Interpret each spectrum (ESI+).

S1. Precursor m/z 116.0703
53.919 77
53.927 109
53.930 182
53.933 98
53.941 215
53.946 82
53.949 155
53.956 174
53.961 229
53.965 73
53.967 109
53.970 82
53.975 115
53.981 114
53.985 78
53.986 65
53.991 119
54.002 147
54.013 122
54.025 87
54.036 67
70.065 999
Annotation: Ion C5H10NO2+, likely [M+H]+ of C5H9NO2; structure open. Some main peaks are unassigned, so the spectrum may be mixed. Retention 306 s.

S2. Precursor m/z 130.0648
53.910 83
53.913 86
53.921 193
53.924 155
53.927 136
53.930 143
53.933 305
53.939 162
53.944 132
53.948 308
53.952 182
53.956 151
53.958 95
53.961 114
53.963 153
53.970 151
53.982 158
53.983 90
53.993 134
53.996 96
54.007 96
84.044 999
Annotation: Tentative composition C9H8N+. Possibly formed in the source. Some main peaks are unassigned, so the spectrum may be mixed. Retention 340 s.

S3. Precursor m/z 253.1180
70.921 106
98.984 168
128.877 118
128.886 198
128.903 132
128.928 101
128.961 111
143.022 187
148.111 999 C10H14N+ (loss of C2H3NO4)
165.138 287 C10H17N2+ (loss of C2O4)
176.989 125
192.101 414 C11H14NO2+ (loss of CH3NO2)
235.132 298
Annotation: Ion C12H17N2O4+, likely [M+H]+ of C12H16N2O4; structure open. This scan alone may not settle the call. Retention 302 s.

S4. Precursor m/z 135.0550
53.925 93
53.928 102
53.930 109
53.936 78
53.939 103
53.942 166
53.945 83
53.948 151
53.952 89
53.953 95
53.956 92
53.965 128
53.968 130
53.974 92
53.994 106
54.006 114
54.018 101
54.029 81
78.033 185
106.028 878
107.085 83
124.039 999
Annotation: Tentative composition C7H7N2O+. This scan alone may not settle the call. Some main peaks are unassigned, so the spectrum may be mixed. Retention 248 s.

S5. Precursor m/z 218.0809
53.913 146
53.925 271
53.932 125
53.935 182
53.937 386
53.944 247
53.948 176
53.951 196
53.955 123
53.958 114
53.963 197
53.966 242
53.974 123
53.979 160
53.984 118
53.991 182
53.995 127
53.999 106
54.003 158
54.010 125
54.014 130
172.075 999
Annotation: Ion C12H12NO3+, likely [M+H]+ of C12H11NO3; structure open. Some main peaks are unassigned, so the spectrum may be mixed. Retention 338 s.

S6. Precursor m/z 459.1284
128.824 41
128.866 62
128.898 50
128.914 47
143.033 78
191.768 71
307.680 45
327.086 999 C18H15O6+ (loss of C5H8O4)
341.257 45
341.362 210
343.199 49
Annotation: Tentative composition C23H23O10+. Retention 295 s.

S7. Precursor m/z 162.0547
53.918 72
53.924 64
53.927 131
53.930 131
53.936 134
53.939 123
53.942 164
53.947 185
53.951 124
53.955 89
53.959 122
53.967 86
53.970 155
53.982 136
53.985 66
53.992 66
54.008 81
54.015 70
54.020 65
105.033 999 C7H5O+ (loss of C2H3NO)
134.059 544 C8H8NO+ (loss of CO)
143.025 66
Annotation: Ion formula C9H8NO2+; adduct and structure open. Retention 293 s.
Ranked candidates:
- Hippuric acid, O=C(O)CNC(=O)c1ccccc1 as [M+H-H2O]+ 0.25
- 2-phenyloxazol-5(4H)-one, O=C1CN=C(c2ccccc2)O1 as [M+H]+ 0.06
- N-Methylphthalimide, CN1C(=O)c2ccccc2C1=O as [M+H]+ 0.05
- something else 0.64

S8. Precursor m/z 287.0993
128.836 58
128.882 51
128.911 42
128.929 54
130.065 226 C9H8N+ (loss of C4H8NNaO4)
143.027 52
158.060 194 C10H8NO+ (loss of C3H8NNaO3)
177.067 999
259.108 78
269.102 52
Annotation: Tentatively Phenylacetylglutamine, NC(=O)CCC(NC(=O)Cc1ccccc1)C(=O)O (C13H16N2O4, [M+Na]+). Another ion of the same compound would help confirm this. Retention 313 s.

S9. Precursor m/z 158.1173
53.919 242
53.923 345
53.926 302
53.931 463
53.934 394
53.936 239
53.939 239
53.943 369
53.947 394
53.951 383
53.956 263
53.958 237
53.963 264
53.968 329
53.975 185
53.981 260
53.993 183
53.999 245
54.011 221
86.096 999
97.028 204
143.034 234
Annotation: Ion formula C8H16NO2+; adduct and structure open. Some main peaks are unassigned, so the spectrum may be mixed. Retention 338 s.

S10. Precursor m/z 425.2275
128.835 74
128.877 71
128.911 58
128.924 80
142.950 45
143.020 105
169.133 426 C9H17N2O+
170.975 48
192.768 67
192.845 53
192.870 42
262.751 76
317.281 42
318.220 50
318.296 47
341.266 45
341.339 86
341.371 279
343.183 89
348.924 59
353.174 64
407.216 999 C21H31N2O6+ (loss of H2O)
Annotation: Tentative composition C21H33N2O7+. Retention 270 s.

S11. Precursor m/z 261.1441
86.096 310 C5H12N+ (loss of C6H9NO5)
132.101 999 C6H14NO2+ (loss of C5H7NO3)
198.112 58 C10H16NO3+ (loss of CH5NO2)
198.148 55
243.134 63 C11H19N2O4+ (loss of H2O)
244.117 276 C11H18NO5+ (loss of NH3)
Annotation: [M+H]+ of C11H20N2O5; a weak lead is 2-[[(4S)-4-amino-4-carboxybutanoyl]amino]hexanoic acid, CCCCC(NC(=O)CCC(N)C(=O)O)C(=O)O or something close to it. Likely class: Carboxylic acids and derivatives. Retention 229 s.

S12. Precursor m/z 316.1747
85.028 52 C4H5O2+
94.956 55
109.064 125 C7H9O+
128.833 72
128.841 87
128.862 132
128.889 60
128.896 55
128.914 96
128.928 65
128.962 78
137.059 932 C8H9O2+ (loss of C7H17NO4)
143.021 129
155.070 135 C8H11O3+ (loss of C7H15NO3)
211.096 999 C11H15O4+ (loss of C4H11NO2)
221.081 127 C12H13O4+ (loss of C3H13NO2)
239.091 717 C12H15O5+ (loss of C3H11NO)
257.101 441 C12H17O6+ (loss of C3H9N)
262.755 98
270.144 138
297.175 60
298.139 277
Annotation: Tentative composition C15H26NO6+. Retention 269 s.

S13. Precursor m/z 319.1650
130.065 846 C9H8N+ (loss of C8H15NO4)
176.070 999 C10H10NO2+ (loss of C7H13NO2)
260.091 938 C14H14NO4+ (loss of C3H9N)
Annotation: Ion C17H23N2O4+, likely [M+H]+ of C17H22N2O4; structure open. Retention 320 s.
Ranked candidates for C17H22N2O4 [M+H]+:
- C[N+](C)(C)CC(CC(=O)[O-])OC(=O)Cc1c[nH]c2ccccc12 0.49
- something else 0.51

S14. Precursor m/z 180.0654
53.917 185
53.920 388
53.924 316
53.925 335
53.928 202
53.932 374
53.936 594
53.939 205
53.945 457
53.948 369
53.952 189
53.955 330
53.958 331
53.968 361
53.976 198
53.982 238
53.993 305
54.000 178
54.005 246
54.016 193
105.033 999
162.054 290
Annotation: [M+H]+ of C9H9NO3; a weak lead is Hippuric acid, O=C(O)CNC(=O)c1ccccc1 or something close to it. Some main peaks are unassigned, so the spectrum may be mixed. Retention 342 s.

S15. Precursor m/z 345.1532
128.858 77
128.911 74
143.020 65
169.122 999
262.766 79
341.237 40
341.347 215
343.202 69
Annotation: Losses from the precursor: C6H8O6 to 169.122. Retention 325 s.

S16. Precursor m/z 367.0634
128.833 69
128.841 86
128.854 91
128.876 55
128.903 51
128.947 69
143.023 140
168.161 71
181.010 61 C6H6NaO5+ (loss of C8H10O5)
191.031 205 C8H8NaO4+ (loss of C6H8O6)
199.021 999 C6H8NaO6+ (loss of C8H8O4)
262.749 96
284.171 54
317.972 48
318.138 75
341.154 52
341.224 54
341.324 193
341.362 230
343.184 83
349.136 71
353.175 66
Annotation: Ion C14H16NaO10+, likely [M+Na]+ of C14H16O10; structure open. Retention 228 s.

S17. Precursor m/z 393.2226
128.854 49
128.899 43
143.034 56
231.170 62 C11H23N2O3+ (loss of C6H10O5)
262.746 56
309.180 999 C16H25N2O4+ (loss of CH8O4)
339.189 50
341.297 42
341.345 156
341.382 42
343.179 48
357.201 546 C17H29N2O6+ (loss of 2 H2O)
375.212 889 C17H31N2O7+ (loss of H2O)
384.151 56
Annotation: Ion C17H33N2O8+, likely [M+H]+ of C17H32N2O8; structure open. Retention 246 s.

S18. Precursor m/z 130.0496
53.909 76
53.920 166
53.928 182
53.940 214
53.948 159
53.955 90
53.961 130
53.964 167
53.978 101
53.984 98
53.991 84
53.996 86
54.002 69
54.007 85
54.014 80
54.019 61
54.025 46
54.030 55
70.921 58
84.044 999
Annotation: Ion formula C5H8NO3+; adduct and structure open. This scan alone may not settle the call. Some main peaks are unassigned, so the spectrum may be mixed. Retention 342 s.

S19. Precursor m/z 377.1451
243.087 999 C12H11N4O2+ (loss of C5H10O4)
341.372 119
353.184 42
359.134 144 C17H19N4O5+ (loss of H2O)
Annotation: Tentatively Riboflavin, Cc1cc2nc3c(=O)[nH]c(=O)nc-3n(CC(O)C(O)C(O)CO)c2cc1C (C17H20N4O6, [M+H]+). Likely class: Pteridines and derivatives. Retention 299 s.
Ranked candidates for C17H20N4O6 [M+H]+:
- Riboflavin, Cc1cc2nc3c(=O)[nH]c(=O)nc-3n(CC(O)C(O)C(O)CO)c2cc1C 0.57
- Cc1ccc2c(nc3c(=O)[nH]c(=O)nc-3n2CC(O)C(O)C(O)CO)c1C 0.21
- Cc1cc2nc3[nH]c(=O)n(CC(O)C(O)C(O)CO)c(=O)c3nc2cc1C 0.04
- something else 0.18

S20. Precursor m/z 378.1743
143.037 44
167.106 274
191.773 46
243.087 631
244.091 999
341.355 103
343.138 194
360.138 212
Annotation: Tentative composition C16H28NO9+. This scan alone may not settle the call. Some main peaks are unassigned, so the spectrum may be mixed. Retention 297 s.

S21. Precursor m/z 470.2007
128.871 63
128.958 50
143.029 65
262.760 53
294.169 999 C16H24NO4+ (loss of C6H8O6)
307.669 53
341.320 190
343.194 48
467.129 130
Annotation: Tentative composition C22H32NO10+. This scan alone may not settle the call. Retention 328 s.

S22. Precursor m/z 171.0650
53.920 92
53.923 98
53.928 87
53.931 137
53.934 70
53.935 75
53.938 68
53.941 85
53.947 174
53.950 108
53.954 74
53.962 110
53.969 72
53.982 65
53.994 82
54.006 76
107.049 150 C7H7O+ (loss of CH2O2 + H2O)
111.044 269 C6H7O2+ (loss of C2H4O2)
125.059 104 C7H9O2+ (loss of CH2O2)
129.054 999 C6H9O3+ (loss of C2H2O)
135.044 868 C8H7O2+ (loss of 2 H2O)
153.054 523 C8H9O3+ (loss of H2O)
Annotation: Ion formula C8H11O4+; adduct and structure open. This scan alone may not settle the call. Retention 242 s.
Ranked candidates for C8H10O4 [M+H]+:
- CC(=O)OC1=C(C)OC(C)C1=O 0.06
- CC(=O)C1=C(O)CC(O)CC1=O 0.04
- 5-(5-oxooxolan-2-yl)oxolan-2-one, O=C1CCC(C2CCC(=O)O2)O1 0.03
- something else 0.87

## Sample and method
Sample origin: Homo sapiens
Acquired on: LTQ Orbitrap
Time: 360 min
Treatment: blueberry (Vaccinium corymbosum) supplement
Method: positive ionization, DDA, LTQ Orbitrap
Material: urine
Dataset: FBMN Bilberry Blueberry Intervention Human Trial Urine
